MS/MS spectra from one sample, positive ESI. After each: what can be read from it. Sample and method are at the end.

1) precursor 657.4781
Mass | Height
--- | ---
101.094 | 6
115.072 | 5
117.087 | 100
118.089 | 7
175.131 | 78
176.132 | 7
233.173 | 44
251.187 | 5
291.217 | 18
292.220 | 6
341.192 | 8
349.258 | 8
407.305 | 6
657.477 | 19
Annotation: Composition C33H69O12+; not identified further. Confidence 0.98. RT = 246 s.
Assigned peaks: 657.477: precursor; 349.258: C18H37O6+; 291.217: C15H31O5+; 251.187: C12H27O5+; 233.173: C12H25O4+; 175.131: C9H19O3+; 101.094: C6H13O+

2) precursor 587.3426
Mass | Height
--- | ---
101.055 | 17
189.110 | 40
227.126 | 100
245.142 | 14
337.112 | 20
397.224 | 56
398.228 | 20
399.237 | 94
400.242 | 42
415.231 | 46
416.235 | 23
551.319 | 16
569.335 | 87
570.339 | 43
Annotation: Tentative composition C30H51O11+. RT = 252 s.
Assigned peaks: 569.335: C30H49O10+ loss of H2O; 551.319: C30H47O9+ loss of 2 H2O; 415.231: C21H35O8+; 399.237: C21H35O7+; 397.224: C21H33O7+; 337.112: C13H21O10+; 227.126: C12H19O4+; 189.110: C9H17O4+

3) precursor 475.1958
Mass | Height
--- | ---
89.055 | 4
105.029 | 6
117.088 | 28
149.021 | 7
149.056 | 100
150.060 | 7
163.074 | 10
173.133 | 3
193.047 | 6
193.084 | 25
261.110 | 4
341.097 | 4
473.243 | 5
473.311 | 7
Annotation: Tentative composition C25H31O9+. This scan alone may not settle the call. Much of the strong signal is not assigned to this ion. RT = 237 s

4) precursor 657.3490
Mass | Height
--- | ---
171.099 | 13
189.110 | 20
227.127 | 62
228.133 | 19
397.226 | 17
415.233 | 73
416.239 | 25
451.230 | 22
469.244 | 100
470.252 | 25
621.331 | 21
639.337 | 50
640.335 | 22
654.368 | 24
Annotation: Precursor loses H2O to 639.337. Formula candidates: C37H55O6P2+ (92% of fragment height). RT = 243 s

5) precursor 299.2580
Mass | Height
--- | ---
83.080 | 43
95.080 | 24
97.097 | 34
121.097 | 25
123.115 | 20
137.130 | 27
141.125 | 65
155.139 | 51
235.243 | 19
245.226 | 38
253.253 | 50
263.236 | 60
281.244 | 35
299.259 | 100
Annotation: Composition C18H35O3+; not identified further. This scan alone may not settle the call. RT = 254 s

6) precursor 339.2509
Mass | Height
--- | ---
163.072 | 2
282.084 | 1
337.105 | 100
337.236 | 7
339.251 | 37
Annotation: Tentative composition C18H36NaO4+. This scan alone may not settle the call. Much of the strong signal is not assigned to this ion. RT = 255 s

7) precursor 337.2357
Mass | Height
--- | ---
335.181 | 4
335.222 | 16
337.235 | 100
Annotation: Tentative composition C18H34NaO4+. This scan alone may not settle the call. RT = 257 s

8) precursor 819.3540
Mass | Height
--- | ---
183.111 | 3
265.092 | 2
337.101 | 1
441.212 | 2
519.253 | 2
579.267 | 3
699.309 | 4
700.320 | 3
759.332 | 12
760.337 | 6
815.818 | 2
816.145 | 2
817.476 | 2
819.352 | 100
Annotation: Precursor loses C2H4O2 to 759.332. RT = 258 s

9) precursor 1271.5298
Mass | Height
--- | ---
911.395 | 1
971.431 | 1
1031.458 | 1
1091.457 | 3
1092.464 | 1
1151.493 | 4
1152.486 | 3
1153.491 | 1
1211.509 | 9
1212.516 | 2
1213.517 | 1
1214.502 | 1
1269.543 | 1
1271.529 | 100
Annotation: Precursor loses C2H4O2 to 1211.509, C6H12O6 to 1091.457. RT = 257 s

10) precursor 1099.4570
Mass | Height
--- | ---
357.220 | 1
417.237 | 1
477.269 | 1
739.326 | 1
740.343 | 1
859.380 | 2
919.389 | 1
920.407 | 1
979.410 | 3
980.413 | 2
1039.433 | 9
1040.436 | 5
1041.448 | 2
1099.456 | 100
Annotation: Precursor loses C2H4O2 to 1039.433, C6H12O6 to 919.389. RT = 248 s

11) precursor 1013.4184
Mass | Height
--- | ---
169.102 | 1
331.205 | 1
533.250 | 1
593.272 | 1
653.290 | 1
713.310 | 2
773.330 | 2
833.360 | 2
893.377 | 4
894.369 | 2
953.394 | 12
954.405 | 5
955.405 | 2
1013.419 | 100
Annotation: Tentative composition C46H70NaO23+. This scan alone may not settle the call. Confidence 0.71. RT = 246 s.
Assigned peaks: 1013.419: precursor; 953.394: C44H66NaO21+ loss of C2H4O2; 169.102: C13H13+

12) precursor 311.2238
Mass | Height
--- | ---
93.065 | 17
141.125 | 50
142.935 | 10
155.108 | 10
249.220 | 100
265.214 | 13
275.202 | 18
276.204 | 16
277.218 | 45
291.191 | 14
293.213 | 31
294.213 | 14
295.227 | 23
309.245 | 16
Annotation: Composition C18H31O4+; not identified further. This scan alone may not settle the call. RT = 248 s

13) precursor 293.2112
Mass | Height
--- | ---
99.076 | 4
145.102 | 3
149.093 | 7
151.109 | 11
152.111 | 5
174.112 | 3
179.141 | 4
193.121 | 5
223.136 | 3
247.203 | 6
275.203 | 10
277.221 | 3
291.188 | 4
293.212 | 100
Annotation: Composition C18H29O3+; not identified further. This scan alone may not settle the call. RT = 256 s

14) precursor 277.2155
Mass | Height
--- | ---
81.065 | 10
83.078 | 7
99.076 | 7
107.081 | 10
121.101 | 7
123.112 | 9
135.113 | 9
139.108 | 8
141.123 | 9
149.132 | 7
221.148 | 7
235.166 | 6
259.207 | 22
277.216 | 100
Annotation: Tentative composition C18H29O2+. RT = 245 s

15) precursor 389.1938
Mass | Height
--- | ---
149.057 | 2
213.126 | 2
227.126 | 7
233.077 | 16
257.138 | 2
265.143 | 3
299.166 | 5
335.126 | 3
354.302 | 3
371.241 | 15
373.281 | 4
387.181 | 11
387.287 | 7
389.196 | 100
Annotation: Tentative composition C20H30NaO6+. This scan alone may not settle the call. RT = 253 s

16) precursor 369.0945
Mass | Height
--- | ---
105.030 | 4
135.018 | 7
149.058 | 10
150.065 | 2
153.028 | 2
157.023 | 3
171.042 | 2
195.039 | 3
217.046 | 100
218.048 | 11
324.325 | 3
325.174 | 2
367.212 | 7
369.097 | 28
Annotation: Tentative composition C18H18NaO7+. This scan alone may not settle the call. Confidence 0.80. RT = 238 s.
Assigned peaks: 369.097: precursor; 217.046: C10H10NaO4+; 105.030: C5H6NaO+

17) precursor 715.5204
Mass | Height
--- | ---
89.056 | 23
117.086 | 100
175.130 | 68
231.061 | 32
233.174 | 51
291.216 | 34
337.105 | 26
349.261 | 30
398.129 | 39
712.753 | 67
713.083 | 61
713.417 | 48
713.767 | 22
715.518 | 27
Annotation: Tentative composition C36H75O13+. Much of the strong signal is not assigned to this ion. RT = 257 s

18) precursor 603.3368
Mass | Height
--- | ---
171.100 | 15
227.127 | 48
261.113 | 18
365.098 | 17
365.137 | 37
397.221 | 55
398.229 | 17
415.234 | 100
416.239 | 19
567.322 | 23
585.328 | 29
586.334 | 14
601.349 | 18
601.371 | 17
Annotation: Tentative composition C30H51O12+. RT = 240 s.
Assigned peaks: 585.328: C30H49O11+ loss of H2O; 415.234: C21H35O8+; 397.221: C21H33O7+; 261.113: C15H17O4+; 227.127: C12H19O4+; 171.100: C9H15O3+

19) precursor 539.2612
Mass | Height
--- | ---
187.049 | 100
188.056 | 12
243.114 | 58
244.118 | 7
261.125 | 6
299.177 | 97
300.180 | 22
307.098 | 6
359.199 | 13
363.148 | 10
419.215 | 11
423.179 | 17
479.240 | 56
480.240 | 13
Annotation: Precursor loses C2H4O2 to 479.240, C6H12O6 to 359.199. RT = 245 s

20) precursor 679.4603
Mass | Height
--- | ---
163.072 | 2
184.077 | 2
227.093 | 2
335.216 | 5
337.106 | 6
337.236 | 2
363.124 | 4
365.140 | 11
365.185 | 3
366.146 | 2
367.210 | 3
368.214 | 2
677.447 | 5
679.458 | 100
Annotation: Likely PPG (11), CC(O)COC(C)COC(C)COC(C)COC(C)COC(C)COC(C)COC(C)COC(C)COC(C)COC(C)CO (C33H68O12, [M+Na]+). This ion alone may not settle the call. Confidence 0.80. RT = 247 s

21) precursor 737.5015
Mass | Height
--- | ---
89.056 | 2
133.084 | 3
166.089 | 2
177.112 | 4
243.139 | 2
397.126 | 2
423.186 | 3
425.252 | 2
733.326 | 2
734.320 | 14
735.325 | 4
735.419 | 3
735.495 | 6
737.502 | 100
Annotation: Tentative composition C36H74NaO13+. This ion alone may not settle the call. RT = 258 s

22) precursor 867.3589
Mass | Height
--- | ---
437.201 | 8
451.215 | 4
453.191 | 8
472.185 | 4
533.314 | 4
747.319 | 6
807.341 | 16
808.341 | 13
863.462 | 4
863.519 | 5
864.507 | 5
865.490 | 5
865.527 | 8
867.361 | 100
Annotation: Precursor loses C2H4O2 to 807.341. RT = 241 s

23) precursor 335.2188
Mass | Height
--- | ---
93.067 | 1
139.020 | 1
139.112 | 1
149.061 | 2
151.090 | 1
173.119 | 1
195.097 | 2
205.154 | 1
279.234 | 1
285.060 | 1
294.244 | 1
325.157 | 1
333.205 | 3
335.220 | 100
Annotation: Tentative composition C18H32NaO4+. This scan alone may not settle the call. RT = 242 s

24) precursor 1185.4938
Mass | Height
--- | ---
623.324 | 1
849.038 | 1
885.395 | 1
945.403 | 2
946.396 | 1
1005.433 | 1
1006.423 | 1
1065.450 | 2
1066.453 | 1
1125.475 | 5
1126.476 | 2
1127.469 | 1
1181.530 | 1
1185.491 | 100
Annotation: Precursor loses C2H4O2 to 1125.475, C6H12O6 to 1005.433. RT = 252 s

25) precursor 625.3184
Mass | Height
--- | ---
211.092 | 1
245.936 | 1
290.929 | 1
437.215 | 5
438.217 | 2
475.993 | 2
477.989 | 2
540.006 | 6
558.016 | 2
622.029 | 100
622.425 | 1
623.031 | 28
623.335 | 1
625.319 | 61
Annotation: Tentative composition C30H50NaO12+. This ion alone may not settle the call. Much of the strong signal is not assigned to this ion. RT = 238 s

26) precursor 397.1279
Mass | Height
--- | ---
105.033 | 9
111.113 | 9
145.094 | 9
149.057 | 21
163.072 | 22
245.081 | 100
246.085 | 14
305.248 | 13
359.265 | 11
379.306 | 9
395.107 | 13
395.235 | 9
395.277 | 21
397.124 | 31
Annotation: Tentative composition C20H22NaO7+. This scan alone may not settle the call. Confidence 0.77. RT = 259 s.
Assigned peaks: 397.124: precursor; 245.081: C14H13O4+; 163.072: C8H12NaO2+; 149.057: C7H10NaO2+; 105.033: C7H5O+

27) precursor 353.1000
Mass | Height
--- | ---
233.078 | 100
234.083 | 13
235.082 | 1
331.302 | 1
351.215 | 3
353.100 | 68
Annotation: Likely formula C18H18O6 ([M+Na]+, ion C18H18NaO6+). Confidence 0.90. RT = 256 s.
Ranked candidates for C18H18O6 [M+Na]+: O=C(OCCOCCOC(=O)c1ccccc1O)c1ccccc1 (in silico), p=22%; not listed, p=78%

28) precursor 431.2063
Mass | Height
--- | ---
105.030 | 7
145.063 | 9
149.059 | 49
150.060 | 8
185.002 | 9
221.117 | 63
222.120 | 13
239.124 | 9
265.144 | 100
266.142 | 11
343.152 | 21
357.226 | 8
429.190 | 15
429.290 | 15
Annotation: Tentative composition C24H31O7+. Confidence 0.59. RT = 244 s.
Assigned peaks: 343.152: C20H23O5+ loss of C4H8O2; 265.144: C15H21O4+; 221.117: C13H17O3+; 149.059: C9H9O2+; 145.063: C10H9O+

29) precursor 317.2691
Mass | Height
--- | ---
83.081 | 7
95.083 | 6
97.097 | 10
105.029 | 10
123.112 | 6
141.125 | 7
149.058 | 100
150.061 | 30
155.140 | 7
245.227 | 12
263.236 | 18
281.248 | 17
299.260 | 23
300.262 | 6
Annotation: Likely formula C18H36O4 ([M+H]+, ion C18H37O4+). Much of the strong signal is not assigned to this ion. RT = 255 s

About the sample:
Acquired on: maXis
Study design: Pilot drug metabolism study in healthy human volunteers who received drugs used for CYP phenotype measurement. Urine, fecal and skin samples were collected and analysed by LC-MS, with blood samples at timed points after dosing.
Run type: blank
Data set: DrugMetabolism
Tags: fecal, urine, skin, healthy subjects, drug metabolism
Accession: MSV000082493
